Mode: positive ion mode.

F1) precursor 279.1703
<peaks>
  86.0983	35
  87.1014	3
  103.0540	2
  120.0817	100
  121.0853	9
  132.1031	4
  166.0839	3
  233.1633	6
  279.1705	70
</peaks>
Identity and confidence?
[M+H]+ of C15H22N2O3; a weak lead is H-Ile-Phe, CCC(C)C(N)C(=O)NC(Cc1ccccc1)C(=O)O or something close to it. Class: Carboxylic acids and derivatives. A better scan would help confirm this. (p = 0.69). RT 2.8 min.
Possible structures for C15H22N2O3 [M+H]+ (probability): H-Ile-Phe, CCC(C)C(N)C(=O)NC(Cc1ccccc1)C(=O)O, p=0.26; H-Leu-Phe-OH, CC(C)CC(N)C(=O)NC(Cc1ccccc1)C(=O)O, p=0.16; something else, p=0.58
Assigned peaks: 279.1705: precursor; 120.0817: C8H10N+

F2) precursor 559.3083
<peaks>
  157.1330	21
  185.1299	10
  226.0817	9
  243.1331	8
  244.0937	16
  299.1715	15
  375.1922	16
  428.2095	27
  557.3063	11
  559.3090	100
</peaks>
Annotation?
Ion C24H43N6O9+, likely [M+H]+ of C24H42N6O9; structure open. A better scan would help confirm this. (p = 0.75). RT 2.7 min.
Assigned peaks: 244.0937: C9H14N3O5+; 243.1331: C9H17N5O3+•; 226.0817: C7H10N6O3+•; 185.1299: C9H17N2O2+

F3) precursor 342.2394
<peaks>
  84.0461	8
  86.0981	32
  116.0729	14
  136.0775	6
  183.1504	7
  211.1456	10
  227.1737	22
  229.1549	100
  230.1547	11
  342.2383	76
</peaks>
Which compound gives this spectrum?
[M+H]+ of C17H31N3O4; a weak lead is diprotin A, CCC(C)C(N)C(=O)N1CCCC1C(=O)NC(C(=O)O)C(C)CC or something close to it. A better scan would help confirm this. (p = 0.53). RT 2.8 min.
Possible structures for C17H31N3O4 [M+H]+ (probability): Ile-Ile-Pro, CCC(C)C(N)C(=O)NC(C(=O)N1CCCC1C(=O)O)C(C)CC, p=0.06; diprotin A, CCC(C)C(N)C(=O)N1CCCC1C(=O)NC(C(=O)O)C(C)CC, p=0.06; something else, p=0.88
Assigned peaks: 342.2383: precursor; 230.1547: C15H20NO+; 229.1549: C11H21N2O3+; 211.1456: C11H19N2O2+; 183.1504: C10H19N2O+

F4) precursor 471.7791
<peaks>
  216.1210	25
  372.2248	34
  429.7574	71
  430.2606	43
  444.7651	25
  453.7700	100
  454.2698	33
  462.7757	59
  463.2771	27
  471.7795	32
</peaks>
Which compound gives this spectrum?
Neutral losses: H2O to 453.7700. RT 2.5 min.

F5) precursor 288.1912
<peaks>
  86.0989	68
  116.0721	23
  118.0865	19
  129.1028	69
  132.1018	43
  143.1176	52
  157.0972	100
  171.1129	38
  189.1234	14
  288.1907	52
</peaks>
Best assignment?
Fragments with one fitting formula: 129.1028 C6H13N2O+, 118.0865 C5H12NO2+. RT 2.4 min.

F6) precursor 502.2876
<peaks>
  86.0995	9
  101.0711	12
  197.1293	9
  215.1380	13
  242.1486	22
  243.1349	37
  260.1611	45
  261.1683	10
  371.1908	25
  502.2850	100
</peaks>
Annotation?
Fragments with one fitting formula: 101.0711 C4H9N2O+. RT 2.6 min.

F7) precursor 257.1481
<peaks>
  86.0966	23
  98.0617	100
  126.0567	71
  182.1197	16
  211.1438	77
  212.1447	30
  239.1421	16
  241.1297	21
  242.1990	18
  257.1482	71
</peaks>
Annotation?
Neutral losses: CH2O2 to 211.1438. Fragments with one fitting formula: 86.0966 C5H12N+. Commonly read as 86.0966 (leucine or isoleucine immonium), though other structures fit. RT 2.7 min.

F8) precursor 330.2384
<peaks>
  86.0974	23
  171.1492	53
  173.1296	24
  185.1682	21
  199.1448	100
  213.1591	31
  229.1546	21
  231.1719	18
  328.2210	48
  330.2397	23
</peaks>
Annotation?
Ion C16H32N3O4+, likely [M+H]+ of C16H31N3O4; structure open. A better scan would help confirm this. (p = 0.93). RT 2.7 min.
Assigned peaks: 330.2397: precursor; 231.1719: C11H23N2O3+ (loss of C5H9NO); 229.1546: C11H21N2O3+; 199.1448: C10H19N2O2+; 173.1296: C8H17N2O2+; 171.1492: C9H19N2O+; 86.0974: C5H12N+

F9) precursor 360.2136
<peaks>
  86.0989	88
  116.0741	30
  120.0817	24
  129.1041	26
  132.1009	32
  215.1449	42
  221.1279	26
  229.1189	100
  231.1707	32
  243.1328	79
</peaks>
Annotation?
Fragments with one fitting formula: 120.0817 C8H10N+. Commonly read as 120.0817 (phenylalanine immonium), though other structures fit. RT 2.5 min.

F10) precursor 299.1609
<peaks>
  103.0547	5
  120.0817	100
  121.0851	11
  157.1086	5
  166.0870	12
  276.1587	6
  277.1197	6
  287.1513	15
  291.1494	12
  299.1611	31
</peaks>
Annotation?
Fragments with one fitting formula: 120.0817 C8H10N+, 103.0547 C8H7+. Commonly read as 120.0817 (phenylalanine immonium), though other structures fit. RT 2.5 min.

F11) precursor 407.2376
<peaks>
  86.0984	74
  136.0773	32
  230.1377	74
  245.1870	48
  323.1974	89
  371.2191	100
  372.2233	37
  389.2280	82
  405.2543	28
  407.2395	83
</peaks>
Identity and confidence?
Tentative composition C18H35N2O8+. RT 2.4 min.

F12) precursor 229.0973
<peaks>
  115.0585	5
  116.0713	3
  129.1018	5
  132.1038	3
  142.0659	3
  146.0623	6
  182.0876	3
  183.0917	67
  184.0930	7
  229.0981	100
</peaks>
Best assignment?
Tentatively CC1=NC(C(=O)O)Cc2c1[nH]c1ccccc21 (C13H12N2O2, [M+H]+). A better scan would help confirm this. (p = 0.56). RT 2.5 min.
Possible structures for C13H12N2O2 [M+H]+ (probability): CC1=NC(C(=O)O)Cc2c1[nH]c1ccccc21, p=0.56; something else, p=0.44
Assigned peaks: 229.0981: precursor; 183.0917: C12H11N2+ (loss of CH2O2); 142.0659: C10H8N+ (loss of C3H5NO2)

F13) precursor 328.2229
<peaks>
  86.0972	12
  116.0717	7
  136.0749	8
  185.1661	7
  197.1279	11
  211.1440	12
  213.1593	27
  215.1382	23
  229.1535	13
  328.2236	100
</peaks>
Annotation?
The ion is C16H30N3O4+. A better scan would help confirm this. RT 2.6 min.

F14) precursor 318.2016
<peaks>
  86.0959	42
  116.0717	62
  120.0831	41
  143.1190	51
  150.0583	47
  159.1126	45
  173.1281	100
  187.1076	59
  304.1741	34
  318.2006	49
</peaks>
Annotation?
The ion is C14H28N3O5+. A better scan would help confirm this. RT 2.5 min.

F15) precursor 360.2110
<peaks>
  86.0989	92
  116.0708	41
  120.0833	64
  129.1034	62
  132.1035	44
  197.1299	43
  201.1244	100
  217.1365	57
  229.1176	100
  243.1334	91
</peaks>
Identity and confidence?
Fragments with one fitting formula: 129.1034 C6H13N2O+, 116.0708 C5H10NO2+. RT 2.6 min.

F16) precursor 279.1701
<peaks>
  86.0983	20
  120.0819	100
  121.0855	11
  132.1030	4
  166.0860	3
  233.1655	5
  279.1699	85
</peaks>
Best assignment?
[M+H]+ of C15H22N2O3; a weak lead is H-Phe-Leu-OH, CC(C)CC(NC(=O)C(N)Cc1ccccc1)C(=O)O or something close to it. (p = 0.55). RT 2.8 min.
Assigned peaks: 279.1699: precursor; 233.1655: C14H21N2O+ (loss of CH2O2); 132.1030: C6H14NO2+; 120.0819: C8H10N+

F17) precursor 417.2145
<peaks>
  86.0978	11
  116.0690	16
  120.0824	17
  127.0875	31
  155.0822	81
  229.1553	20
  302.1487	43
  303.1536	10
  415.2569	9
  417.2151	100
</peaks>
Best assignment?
Ion C21H29N4O5+, likely [M+H]+ of C21H28N4O5; structure open. A better scan would help confirm this. (p = 0.74). RT 2.8 min.
Assigned peaks: 417.2151: precursor; 229.1553: C11H21N2O3+; 155.0822: C7H11N2O2+; 127.0875: C6H11N2O+

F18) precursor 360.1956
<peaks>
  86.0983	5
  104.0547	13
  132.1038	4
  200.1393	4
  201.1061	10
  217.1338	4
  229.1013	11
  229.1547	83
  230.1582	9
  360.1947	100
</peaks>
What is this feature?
Ion C16H30N3O4S+, likely [M+H]+ of C16H29N3O4S; structure open. (p = 0.92). RT 2.6 min.
Possible structures for C16H29N3O4S [M+H]+ (probability): Met-Pro-Ile, CCC(C)C(NC(=O)C1CCCN1C(=O)C(N)CCSC)C(=O)O, p=0.26; Met-Pro-Leu, CSCCC(N)C(=O)N1CCCC1C(=O)NC(CC(C)C)C(=O)O, p=0.21; something else, p=0.53
Assigned peaks: 360.1947: precursor; 229.1547: C11H21N2O3+; 229.1013: C10H17N2O2S+; 217.1338: C13H17N2O+; 201.1061: C9H17N2OS+; 200.1393: C9H18N3O2+

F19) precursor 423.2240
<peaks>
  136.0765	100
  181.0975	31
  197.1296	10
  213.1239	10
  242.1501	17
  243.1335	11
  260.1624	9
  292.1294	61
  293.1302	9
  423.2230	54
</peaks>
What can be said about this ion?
[M+H]+ of C20H30N4O6; a weak lead is Tyr-Gln-Leu, CC(C)CC(NC(=O)C(CCC(N)=O)NC(=O)C(N)Cc1ccc(O)cc1)C(=O)O or something close to it. Class: Carboxylic acids and derivatives. (p = 0.52). RT 2.6 min.
Possible structures for C20H30N4O6 [M+H]+ (probability): Tyr-Gln-Leu, CC(C)CC(NC(=O)C(CCC(N)=O)NC(=O)C(N)Cc1ccc(O)cc1)C(=O)O, p=0.34; Tyr-Gln-Ile, CCC(C)C(NC(=O)C(CCC(N)=O)NC(=O)C(N)Cc1ccc(O)cc1)C(=O)O, p=0.11; something else, p=0.55
Assigned peaks: 423.2230: precursor; 292.1294: C14H18N3O4+; 260.1624: C11H22N3O4+; 242.1501: C11H20N3O3+; 213.1239: C10H17N2O3+; 197.1296: C10H17N2O2+; 181.0975: C9H13N2O2+; 136.0765: C8H10NO+

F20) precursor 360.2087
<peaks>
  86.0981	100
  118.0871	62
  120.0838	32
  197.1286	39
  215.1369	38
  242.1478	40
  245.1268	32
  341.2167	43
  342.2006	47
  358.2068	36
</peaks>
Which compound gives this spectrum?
Neutral losses: H2O to 342.2006. Fragments with one fitting formula: 118.0871 C5H12NO2+. RT 2.4 min.

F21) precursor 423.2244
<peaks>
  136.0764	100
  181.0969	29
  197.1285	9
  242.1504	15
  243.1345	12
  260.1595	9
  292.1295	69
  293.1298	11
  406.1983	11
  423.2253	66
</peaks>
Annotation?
[M+H]+ of C20H30N4O6; a weak lead is Tyr-Gln-Leu, CC(C)CC(NC(=O)C(CCC(N)=O)NC(=O)C(N)Cc1ccc(O)cc1)C(=O)O or something close to it. (p = 0.52). RT 2.6 min.
Possible structures for C20H30N4O6 [M+H]+ (probability): Tyr-Gln-Leu, CC(C)CC(NC(=O)C(CCC(N)=O)NC(=O)C(N)Cc1ccc(O)cc1)C(=O)O, p=0.34; Tyr-Gln-Ile, CCC(C)C(NC(=O)C(CCC(N)=O)NC(=O)C(N)Cc1ccc(O)cc1)C(=O)O, p=0.11; something else, p=0.55
Assigned peaks: 423.2253: precursor; 406.1983: C20H28N3O6+ (loss of NH3); 292.1295: C14H18N3O4+; 243.1345: C11H19N2O4+; 242.1504: C11H20N3O3+; 197.1285: C10H17N2O2+; 181.0969: C9H13N2O2+; 136.0764: C8H10NO+

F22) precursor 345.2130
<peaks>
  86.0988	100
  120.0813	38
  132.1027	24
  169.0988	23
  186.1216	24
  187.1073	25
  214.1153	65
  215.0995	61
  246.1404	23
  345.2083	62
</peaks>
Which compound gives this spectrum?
Fragments with one fitting formula: 132.1027 C6H14NO2+, 120.0813 C8H10N+. Commonly read as 120.0813 (phenylalanine immonium), though other structures fit. RT 2.4 min.

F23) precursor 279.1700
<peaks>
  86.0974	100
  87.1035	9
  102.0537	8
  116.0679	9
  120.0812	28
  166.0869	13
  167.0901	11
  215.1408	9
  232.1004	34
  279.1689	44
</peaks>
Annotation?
Ion C15H23N2O3+, likely [M+H]+ of C15H22N2O3; structure open. (p = 0.84). RT 2.7 min.
Possible structures for C15H22N2O3 [M+H]+ (probability): H-Leu-Phe-OH, CC(C)CC(N)C(=O)NC(Cc1ccccc1)C(=O)O, p=0.19; something else, p=0.81
Assigned peaks: 279.1689: precursor; 215.1408: C10H19N2O3+ (loss of C5H4); 166.0869: C9H12NO2+; 120.0812: C8H10N+; 86.0974: C5H12N+

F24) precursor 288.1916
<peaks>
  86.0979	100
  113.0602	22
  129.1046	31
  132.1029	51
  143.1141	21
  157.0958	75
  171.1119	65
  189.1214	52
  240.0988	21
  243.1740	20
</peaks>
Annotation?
The ion is C13H26N3O4+. A better scan would help confirm this. Much of the strong signal is not assigned to this ion. RT 2.5 min.

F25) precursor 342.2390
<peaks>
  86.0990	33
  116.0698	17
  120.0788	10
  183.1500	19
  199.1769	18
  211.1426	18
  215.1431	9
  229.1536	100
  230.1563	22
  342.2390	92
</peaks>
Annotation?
The ion is C17H32N3O4+. A better scan would help confirm this. RT 2.8 min.

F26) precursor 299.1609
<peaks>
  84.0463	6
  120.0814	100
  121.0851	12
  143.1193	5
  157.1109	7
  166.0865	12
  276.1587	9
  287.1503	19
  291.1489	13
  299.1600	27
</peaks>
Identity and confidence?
Fragments with one fitting formula: 120.0814 C8H10N+. Commonly read as 120.0814 (phenylalanine immonium), though other structures fit. RT 2.5 min.

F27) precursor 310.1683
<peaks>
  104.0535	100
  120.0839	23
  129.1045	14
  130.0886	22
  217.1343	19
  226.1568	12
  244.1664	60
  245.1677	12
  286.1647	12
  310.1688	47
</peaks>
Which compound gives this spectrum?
No annotation. RT 2.7 min.

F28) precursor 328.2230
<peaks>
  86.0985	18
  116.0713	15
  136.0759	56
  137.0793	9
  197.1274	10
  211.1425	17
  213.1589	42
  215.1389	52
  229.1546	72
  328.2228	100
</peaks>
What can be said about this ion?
Ion C16H30N3O4+, likely [M+H]+ of C16H29N3O4; structure open. A better scan would help confirm this. (p = 0.93). RT 2.5 min.
Assigned peaks: 328.2228: precursor; 229.1546: C11H21N2O3+ (loss of C5H9NO); 215.1389: C10H19N2O3+; 136.0759: C8H10NO+; 116.0713: C5H10NO2+

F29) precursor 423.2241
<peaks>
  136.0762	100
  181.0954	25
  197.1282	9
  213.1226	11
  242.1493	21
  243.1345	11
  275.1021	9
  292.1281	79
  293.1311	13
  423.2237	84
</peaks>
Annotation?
[M+H]+ of C20H30N4O6; a weak lead is Tyr-Gln-Leu, CC(C)CC(NC(=O)C(CCC(N)=O)NC(=O)C(N)Cc1ccc(O)cc1)C(=O)O or something close to it. Class: Carboxylic acids and derivatives. (p = 0.52). RT 2.7 min.
Possible structures for C20H30N4O6 [M+H]+ (probability): Tyr-Gln-Leu, CC(C)CC(NC(=O)C(CCC(N)=O)NC(=O)C(N)Cc1ccc(O)cc1)C(=O)O, p=0.34; Tyr-Gln-Ile, CCC(C)C(NC(=O)C(CCC(N)=O)NC(=O)C(N)Cc1ccc(O)cc1)C(=O)O, p=0.11; something else, p=0.55
Assigned peaks: 423.2237: precursor; 243.1345: C11H19N2O4+; 197.1282: C10H17N2O2+; 136.0762: C8H10NO+

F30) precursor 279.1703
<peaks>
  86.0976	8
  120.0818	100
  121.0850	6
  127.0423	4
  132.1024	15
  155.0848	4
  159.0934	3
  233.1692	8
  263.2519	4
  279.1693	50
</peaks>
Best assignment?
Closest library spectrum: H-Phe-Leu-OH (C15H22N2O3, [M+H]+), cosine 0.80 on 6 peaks; too weak to name it. Ranked ion formulas (unconfirmed): C15H23N2O3+ 0.47. Fragments with one fitting formula: 132.1024 C6H14NO2+, 120.0818 C8H10N+. Commonly read as 120.0818 (phenylalanine immonium), though other structures fit. RT 2.6 min.

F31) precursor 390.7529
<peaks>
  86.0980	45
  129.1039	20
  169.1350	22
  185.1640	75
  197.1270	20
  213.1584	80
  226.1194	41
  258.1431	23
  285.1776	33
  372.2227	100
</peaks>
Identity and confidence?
No confident match or formula. RT 2.4 min.

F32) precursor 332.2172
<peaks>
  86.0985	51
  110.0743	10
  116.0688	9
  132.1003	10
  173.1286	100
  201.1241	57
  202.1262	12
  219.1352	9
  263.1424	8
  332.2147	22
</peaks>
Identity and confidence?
Tentative composition C15H30N3O5+. A better scan would help confirm this. (p = 0.82). RT 2.8 min.
Possible structures for C15H29N3O5 [M+H]+ (probability): Ser-Leu-Leu, CC(C)CC(NC(=O)C(CC(C)C)NC(=O)C(N)CO)C(=O)O, p=0.13; Ser-Ile-Ile, CCC(C)C(NC(=O)C(NC(=O)C(N)CO)C(C)CC)C(=O)O, p=0.08; Ser-Ile-Leu, CCC(C)C(NC(=O)C(N)CO)C(=O)NC(CC(C)C)C(=O)O, p=0.07; Thr-Val-Leu, CC(C)CC(NC(=O)C(NC(=O)C(N)C(C)O)C(C)C)C(=O)O, p=0.06; Ser-Leu-Ile, CCC(C)C(NC(=O)C(CC(C)C)NC(=O)C(N)CO)C(=O)O, p=0.05; something else, p=0.61
Assigned peaks: 219.1352: C9H19N2O4+; 201.1241: C9H17N2O3+; 173.1286: C8H17N2O2+

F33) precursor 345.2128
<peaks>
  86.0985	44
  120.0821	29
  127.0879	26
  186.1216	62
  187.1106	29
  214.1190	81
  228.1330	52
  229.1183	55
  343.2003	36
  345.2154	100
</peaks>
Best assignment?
Tentative composition C15H29N4O5+. A better scan would help confirm this. RT 2.4 min.

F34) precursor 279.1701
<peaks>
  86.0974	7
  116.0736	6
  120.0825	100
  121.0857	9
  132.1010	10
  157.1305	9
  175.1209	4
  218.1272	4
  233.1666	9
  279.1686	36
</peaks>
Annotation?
The ion is C15H23N2O3+. A better scan would help confirm this. Much of the strong signal is not assigned to this ion. RT 2.6 min.

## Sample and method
Organism: Mus musculus
Acquired on: maXis
Study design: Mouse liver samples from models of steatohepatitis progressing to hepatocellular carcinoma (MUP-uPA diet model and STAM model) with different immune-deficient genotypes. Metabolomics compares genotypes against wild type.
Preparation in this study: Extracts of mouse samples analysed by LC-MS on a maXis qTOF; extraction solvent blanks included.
Model: STAM
Genotype: wild type
Title: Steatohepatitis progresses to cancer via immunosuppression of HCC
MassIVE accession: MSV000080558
